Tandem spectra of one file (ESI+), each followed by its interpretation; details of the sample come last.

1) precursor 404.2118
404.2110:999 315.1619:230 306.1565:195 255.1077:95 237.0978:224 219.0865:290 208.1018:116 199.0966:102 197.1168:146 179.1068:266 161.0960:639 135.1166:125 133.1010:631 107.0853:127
Small ions: 135.1166 C10H15+, 107.0853 C8H11+. Retention time: 294 s.

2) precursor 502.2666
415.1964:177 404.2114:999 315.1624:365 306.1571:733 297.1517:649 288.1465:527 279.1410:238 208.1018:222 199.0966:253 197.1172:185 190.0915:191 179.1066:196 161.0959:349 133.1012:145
No confident match or formula. Retention time: 296 s.

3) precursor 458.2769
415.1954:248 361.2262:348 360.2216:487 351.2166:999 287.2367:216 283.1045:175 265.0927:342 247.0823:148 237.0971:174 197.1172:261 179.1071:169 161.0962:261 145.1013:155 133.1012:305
Unknown. Retention time: 297 s.

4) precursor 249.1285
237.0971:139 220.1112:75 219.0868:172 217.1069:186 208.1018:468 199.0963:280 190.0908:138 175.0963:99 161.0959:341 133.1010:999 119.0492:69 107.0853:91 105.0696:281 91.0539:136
Small ions: 105.0696 C8H9+, 91.0539 C7H7+. Retention time: 297 s.

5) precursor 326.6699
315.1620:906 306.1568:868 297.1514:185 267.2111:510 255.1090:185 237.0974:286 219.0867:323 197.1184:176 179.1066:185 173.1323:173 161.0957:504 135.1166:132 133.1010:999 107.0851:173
Small ions: 107.0851 C8H11+. Retention time: 320 s.

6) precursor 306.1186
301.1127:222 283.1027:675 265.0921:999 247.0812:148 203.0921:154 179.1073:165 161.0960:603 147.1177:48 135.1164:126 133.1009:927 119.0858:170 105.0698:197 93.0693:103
Small ions: 105.0698 C8H9+, 93.0693 C7H9+. Retention time: 320 s.

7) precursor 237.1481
237.1481:999[precursor] 181.0855:109[C10H13O3+ loss of C4H8] 177.1268:51[C12H17O+ loss of C2H4O2] 163.0752:73[C10H11O2+ loss of C4H10O] 159.1161:131 144.0925:47[C11H12+•] 137.0594:78[C8H9O2+ loss of C6H12O] 135.0801:118[C9H11O+ loss of C5H10O2] 121.0643:84[C8H9O+ loss of C6H12O2] 109.0642:193[C7H9O+ loss of C7H12O2] 105.0695:64[C8H9+ loss of C6H12O3] 95.0486:50[C6H7O+ loss of C8H14O2] 93.0694:86[C7H9+ loss of C7H12O3] 85.0277:55[C4H5O2+ loss of C10H16O]
Ion C14H21O3+, likely [M+H]+ of C14H20O3; structure open. Confidence 0.85. Retention time: 429 s.

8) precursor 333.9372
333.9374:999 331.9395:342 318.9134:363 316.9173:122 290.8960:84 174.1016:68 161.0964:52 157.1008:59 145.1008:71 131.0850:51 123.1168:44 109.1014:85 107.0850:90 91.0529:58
Reads as inorganic or metal-containing ion. Confidence 0.80. Retention time: 443 s.

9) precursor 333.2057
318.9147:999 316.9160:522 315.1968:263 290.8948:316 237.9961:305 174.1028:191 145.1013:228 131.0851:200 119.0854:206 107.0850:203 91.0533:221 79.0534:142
Ion formula C20H29O4+; adduct and structure open. Retention time: 445 s.

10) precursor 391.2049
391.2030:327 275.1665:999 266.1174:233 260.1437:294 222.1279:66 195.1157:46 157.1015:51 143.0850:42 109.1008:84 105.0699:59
Candidate ion formulas, none certain: C21H31N2O3S+, score 0.42. Small ions: 109.1008 C8H13+, 105.0699 C8H9+. Retention time: 447 s.

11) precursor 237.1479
237.1481:999[precursor] 181.0859:97[C10H13O3+ loss of C4H8] 163.0750:73[C10H11O2+ loss of C4H10O] 159.1166:142 151.0752:51[C9H11O2+ loss of C5H10O] 144.0929:49[C11H12+•] 137.0592:83[C8H9O2+ loss of C6H12O] 135.0802:109[C9H11O+ loss of C5H10O2] 131.0856:46 121.0643:97[C8H9O+ loss of C6H12O2] 109.0641:202[C7H9O+ loss of C7H12O2] 105.0692:54[C8H9+ loss of C6H12O3] 93.0697:98[C7H9+ loss of C7H12O3] 85.0279:62[C4H5O2+ loss of C10H16O]
Ion C14H21O3+, likely [M+H]+ of C14H20O3; structure open. Confidence 0.83. Retention time: 453 s.

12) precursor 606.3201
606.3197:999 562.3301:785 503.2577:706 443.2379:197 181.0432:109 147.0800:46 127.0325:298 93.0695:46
Candidate ion formulas, none certain: C31H48N3O7S+, score 0.18. Losses from the precursor: CO2 to 562.3301. Small ions: 93.0695 C7H9+. Retention time: 471 s.

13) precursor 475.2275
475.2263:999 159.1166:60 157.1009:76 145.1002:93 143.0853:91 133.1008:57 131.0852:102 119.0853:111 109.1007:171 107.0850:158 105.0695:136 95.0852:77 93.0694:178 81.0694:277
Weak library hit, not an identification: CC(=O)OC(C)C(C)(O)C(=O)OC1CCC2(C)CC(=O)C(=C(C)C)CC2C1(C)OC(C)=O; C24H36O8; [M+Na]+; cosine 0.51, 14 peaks. Candidate ion formulas, none certain: C21H35N2O10+, score 0.43; C33H31O3+, score 0.16. Small ions: 143.0853 C11H11+, 119.0853 C9H11+, 109.1007 C8H13+, 107.0850 C8H11+, 105.0695 C8H9+, 95.0852 C7H11+, 93.0694 C7H9+, 81.0694 C6H9+. Retention time: 492 s.

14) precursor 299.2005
299.2011:999[precursor] 297.1844:160 281.1913:236 195.1168:147[C15H15+ loss of C5H12O2] 187.1119:152[C13H15O+ loss of C7H12O] 183.1163:154 163.1115:144[C11H15O+ loss of C9H12O] 159.1165:132 157.1002:203 145.1011:190 131.0857:151 119.0854:197[C9H11+ loss of C11H16O2] 105.0700:198[C8H9+ loss of C12H18O2] 91.0534:135[C7H7+]
Ion formula C20H27O2+; adduct and structure open. Confidence 1.00. Retention time: 498 s.

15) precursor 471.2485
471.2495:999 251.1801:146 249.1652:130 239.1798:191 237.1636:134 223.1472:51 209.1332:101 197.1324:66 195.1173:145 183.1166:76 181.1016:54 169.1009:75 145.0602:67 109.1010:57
Small ions: 145.0602 C5H9N2O3+, 109.1010 C8H13+. Retention time: 503 s.

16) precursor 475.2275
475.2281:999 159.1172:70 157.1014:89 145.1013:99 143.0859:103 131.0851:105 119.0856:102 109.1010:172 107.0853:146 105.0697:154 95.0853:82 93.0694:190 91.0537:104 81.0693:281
Candidate ion formulas, none certain: C21H35N2O10+, score 0.42; C33H31O3+, score 0.16. Small ions: 143.0859 C11H11+, 119.0856 C9H11+, 109.1010 C8H13+, 107.0853 C8H11+, 105.0697 C8H9+, 95.0853 C7H11+, 93.0694 C7H9+, 91.0537 C7H7+, 81.0693 C6H9+. Retention time: 522 s.

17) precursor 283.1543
281.1883:178 223.1329:999[C13H19O3+ loss of C2H4O2] 205.1221:275[C13H17O2+ loss of C2H6O3] 181.1222:281[C11H17O2+ loss of C4H6O3] 157.1001:224 149.0592:540[C9H9O2+ loss of C6H14O3] 145.1012:360 141.0545:260[C7H9O3+ loss of C8H14O2] 139.0747:311[C8H11O2+ loss of C7H12O3] 125.0958:810[C8H13O+ loss of C7H10O4] 119.0854:194[C9H11+ loss of C6H12O5] 107.0851:433[C8H11+ loss of C7H12O5] 93.0696:163[C7H9+ loss of C8H14O5] 83.0848:196[C6H11+]
Ion C15H23O5+, likely [M+H]+ of C15H22O5; structure open. Confidence 0.85. Retention time: 525 s.

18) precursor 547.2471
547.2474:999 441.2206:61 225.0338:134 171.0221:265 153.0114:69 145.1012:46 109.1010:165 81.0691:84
Candidate ion formulas, none certain: C28H39N2O7S+, score 0.32. Small ions: 109.1010 C8H13+, 81.0691 C6H9+. Retention time: 541 s.

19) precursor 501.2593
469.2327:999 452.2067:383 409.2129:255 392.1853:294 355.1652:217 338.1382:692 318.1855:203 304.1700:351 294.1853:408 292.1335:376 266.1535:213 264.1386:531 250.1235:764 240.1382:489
Losses from the precursor: CH4O to 469.2327. Retention time: 541 s.

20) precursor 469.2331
469.2330:291[precursor] 452.2062:999[C26H30NO6+ loss of NH3] 392.1858:148[C24H26NO4+ loss of C2H7NO2] 364.1908:73[C23H26NO3+ loss of C3H7NO3] 346.1805:75[C23H24NO2+ loss of C3H9NO4] 318.1854:105[C22H24NO+ loss of C4H9NO5] 304.1700:193[C21H22NO+ loss of C5H11NO5] 294.1859:261[C20H24NO+ loss of C6H9NO5] 278.1553:96 276.1747:91[C20H22N+ loss of C6H11NO6] 264.1392:62 250.1230:61[C17H16NO+] 238.1235:105 214.1233:69[C14H16NO+]
Best ion formula, uncertain: C26H33N2O6+. Confidence 0.59. Retention time: 561 s.

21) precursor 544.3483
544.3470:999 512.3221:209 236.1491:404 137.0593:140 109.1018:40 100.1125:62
Candidate ion formulas, none certain: C28H50NO9+, score 0.54. Under C28H50NO9+: assigned ions: 512.3221 C27H46NO8+, 236.1491 C10H22NO5+, 137.0593 C8H9O2+, 109.1018 C8H13+, 100.1125 C6H14N+. Losses from the precursor: CH4O to 512.3221. Retention time: 585 s.

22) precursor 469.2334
469.2319:231[precursor] 467.3009:108 452.2060:999[C26H30NO6+ loss of NH3] 392.1856:376[C24H26NO4+ loss of C2H7NO2] 346.1811:98[C23H24NO2+ loss of C3H9NO4] 318.1850:148[C22H24NO+ loss of C4H9NO5] 304.1689:211[C21H22NO+ loss of C5H11NO5] 294.1857:297[C20H24NO+ loss of C6H9NO5] 278.1548:107 276.1745:88[C20H22N+ loss of C6H11NO6] 264.1381:78[C18H18NO+] 250.1212:79[C17H16NO+] 238.1230:140[C16H16NO+] 109.1005:79[C8H13+]
Best ion formula, uncertain: C26H33N2O6+. Confidence 0.59. Retention time: 592 s.

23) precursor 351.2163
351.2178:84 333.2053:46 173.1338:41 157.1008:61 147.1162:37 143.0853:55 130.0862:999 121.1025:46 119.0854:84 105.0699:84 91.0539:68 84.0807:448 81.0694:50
Small ions: 143.0853 C11H11+, 130.0862 C6H12NO2+, 119.0854 C9H11+, 105.0699 C8H9+, 91.0539 C7H7+, 84.0807 C5H10N+. Retention time: 598 s.

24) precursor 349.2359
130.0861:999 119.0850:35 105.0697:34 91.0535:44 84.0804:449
Small ions: 130.0861 C6H12NO2+, 84.0804 C5H10N+. Retention time: 600 s.

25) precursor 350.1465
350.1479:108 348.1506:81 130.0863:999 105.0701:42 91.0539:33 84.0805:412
Candidate ion formulas, none certain: C13H25N3O6P+, score 0.17. Small ions: 130.0863 C6H12NO2+, 84.0805 C5H10N+. Retention time: 601 s.

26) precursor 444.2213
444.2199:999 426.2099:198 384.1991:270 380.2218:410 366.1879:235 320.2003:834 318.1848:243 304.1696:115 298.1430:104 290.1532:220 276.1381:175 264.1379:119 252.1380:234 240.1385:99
Candidate ion formulas, none certain: C25H34NO4S+, score 0.30. Losses from the precursor: H2O to 426.2099, C2H4O2 to 384.1991. Retention time: 607 s.

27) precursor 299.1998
299.2005:999[precursor] 297.1850:337 249.1485:533 197.1318:233[C15H17+ loss of C5H10O2] 157.1011:329 145.1009:251 143.0853:335[C11H11+ loss of C9H16O2] 137.0595:458[C8H9O2+ loss of C12H18] 131.0857:235 119.0855:338[C9H11+ loss of C11H16O2] 107.0854:260[C8H11+ loss of C12H16O2] 105.0697:344[C8H9+ loss of C12H18O2] 93.0695:259[C7H9+] 91.0539:286[C7H7+]
Ion formula C20H27O2+; adduct and structure open. Confidence 1.00. Retention time: 611 s.

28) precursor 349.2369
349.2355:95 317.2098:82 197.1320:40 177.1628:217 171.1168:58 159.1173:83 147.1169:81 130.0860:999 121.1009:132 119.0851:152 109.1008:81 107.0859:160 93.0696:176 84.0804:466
Small ions: 130.0860 C6H12NO2+, 119.0851 C9H11+, 109.1008 C8H13+, 107.0859 C8H11+, 93.0696 C7H9+, 84.0804 C5H10N+. Retention time: 621 s.

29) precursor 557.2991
331.2839:525[C19H39O4+] 313.2737:999[C19H37O3+] 257.2471:83[C16H33O2+] 239.2369:465[C16H31O+] 191.0006:34 137.1322:30 123.1169:67[C9H15+] 109.1008:136[C8H13+] 99.1162:35 97.1010:64[C7H13+] 95.0853:192[C7H11+] 85.1007:147[C6H13+] 83.0849:97[C6H11+] 71.0850:81[C5H11+]
Tentatively the lipid SQMG 16:0 (C25H48O11S, [M+H]+). Confidence 0.61. Retention time: 629 s.

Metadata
Species: Dictyota menstrualis
Acquired on: impact II
Preparation in this study: Organic extracts (MeOH; BuOH and EtOAc fractions of Dichothrix) analyzed by LC-MS/MS on a Bruker impact II.
Data set: Sea Urchin Feeding studies
Accession: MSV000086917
